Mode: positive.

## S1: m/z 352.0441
58.937 (11), 115.030 (100), 128.953 (14), 141.011 (31, C5H5N2OS+), 157.087 (11), 211.845 (14), 278.193 (13), 285.181 (12), 337.163 (12), 345.129 (11)
ID: Tentatively Meloxicam, Cc1cnc(NC(=O)C2=C(O)c3ccccc3S(=O)(=O)N2C)s1 (C14H13N3O4S2, [M+H]+). Class: Benzothiazines. It comes off at 373 s.
Ranked candidates for C14H13N3O4S2 [M+H]+: 0.82 Meloxicam, Cc1cnc(NC(=O)C2=C(O)c3ccccc3S(=O)(=O)N2C)s1; 0.18 not listed

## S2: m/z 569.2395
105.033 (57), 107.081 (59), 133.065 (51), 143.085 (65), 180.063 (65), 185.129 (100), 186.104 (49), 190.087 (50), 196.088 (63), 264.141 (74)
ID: Best ion formula, uncertain: C31H37O10+. A better scan would help confirm this. Much of the strong signal is not assigned to this ion. It comes off at 316 s.

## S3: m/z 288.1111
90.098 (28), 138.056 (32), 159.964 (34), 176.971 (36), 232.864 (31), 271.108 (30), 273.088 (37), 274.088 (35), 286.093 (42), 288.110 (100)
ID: Best ion formula, uncertain: C18H14N3O+. A better scan would help confirm this. Much of the strong signal is not assigned to this ion. It comes off at 311 s.

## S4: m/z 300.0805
119.850 (15), 133.037 (17), 138.023 (42), 157.085 (17), 166.018 (100), 174.128 (18), 181.040 (70), 182.046 (16), 207.022 (35, C9H7N2O2S+ (loss of C6H7N)), 256.105 (15, C14H14N3O2+ (loss of CS))
ID: Tentatively Frentizole, COc1ccc2nc(NC(=O)Nc3ccccc3)sc2c1 (C15H13N3O2S, [M+H]+). Class: Benzene and substituted derivatives. It comes off at 306 s.
Ranked candidates for C15H13N3O2S [M+H]+: 0.61 Frentizole, COc1ccc2nc(NC(=O)Nc3ccccc3)sc2c1; 0.06 1-(5-methoxy-1,3-benzothiazol-2-yl)-3-phenylurea, COc1ccc2sc(NC(=O)Nc3ccccc3)nc2c1; 0.33 not listed

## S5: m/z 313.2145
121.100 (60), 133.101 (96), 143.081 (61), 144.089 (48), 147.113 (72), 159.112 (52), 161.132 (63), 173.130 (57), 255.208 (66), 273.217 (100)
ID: Best ion formula, uncertain: C21H29O2+. A better scan would help confirm this. Much of the strong signal is not assigned to this ion. It comes off at 416 s.

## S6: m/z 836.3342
105.032 (100, C7H5O+), 118.064 (55, C8H8N+), 119.051 (40), 177.056 (44, C10H9O3+), 197.095 (47, C14H13O+), 210.092 (47, C14H12NO+), 240.100 (57, C15H14NO2+), 241.106 (43, C12H17O5+), 263.140 (56, C19H19O+), 291.134 (41, C20H19O2+)
ID: Tentatively Paclitaxel, CC(=O)OC1C(=O)C2(C)C(O)CC3OCC3(OC(C)=O)C2C(OC(=O)c2ccccc2)C2(O)CC(OC(=O)C(O)C(NC(=O)c3ccccc3)c3ccccc3)C(C)=C1C2(C)C or a related isomer (C47H51NO14, [M+H-H2O]+). It comes off at 317 s.

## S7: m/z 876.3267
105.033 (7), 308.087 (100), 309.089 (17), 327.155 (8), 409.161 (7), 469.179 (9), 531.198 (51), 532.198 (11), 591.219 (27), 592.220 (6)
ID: Likely formula C47H51NO14 ([M+Na]+, ion C47H51NNaO14+). It comes off at 318 s.
Ranked candidates for C47H51NO14 [M+Na]+: 0.30 Taxol, CC(=O)OC1=C2C(C)C(OC(=O)C(O)C(NC(=O)c3ccccc3)c3ccccc3)CC(O)(C(OC(=O)c3ccccc3)C3C4(OC(C)=O)COC4CC(O)C3(C)C1=O)C2(C)C; 0.08 CC(=O)OC1C(=O)C2CC(C(OC(=O)c3ccccc3)C3(O)CC(OC(=O)C(O)C(NC(=O)c4ccccc4)c4ccccc4)C(C)=C1C3(C)C)C1(OC(C)=O)COC1CC2O; 0.06 CC(=O)OC1C(=O)C2(C)C(O)CC3OCC3(OC(C)=O)C2C(OC(=O)c2ccccc2)C2(O)C(OC(=O)C(O)C(NC(=O)c3ccccc3)c3ccccc3)CC(C)=C1C2(C)C; 0.05 CC(=O)OC1C(=O)C2(C)C(O)CC3OCC3(OC(=O)c3ccccc3)C2C(OC(C)=O)C2(O)CC(OC(=O)C(O)C(NC(=O)c3ccccc3)c3ccccc3)C(C)=C1C2(C)C; 0.51 not listed

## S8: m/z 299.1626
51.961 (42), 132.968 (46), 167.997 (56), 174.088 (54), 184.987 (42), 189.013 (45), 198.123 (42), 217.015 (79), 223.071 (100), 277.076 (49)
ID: Best ion formula, uncertain: C17H24NaO3+. This ion alone may not settle the call. Much of the strong signal is not assigned to this ion. It comes off at 362 s.

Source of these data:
Mass spectrometer: maXis
Run type: standard
Extract: methanol
Dose: 10 µM
Data set: NIH Pharmacologically Active Library
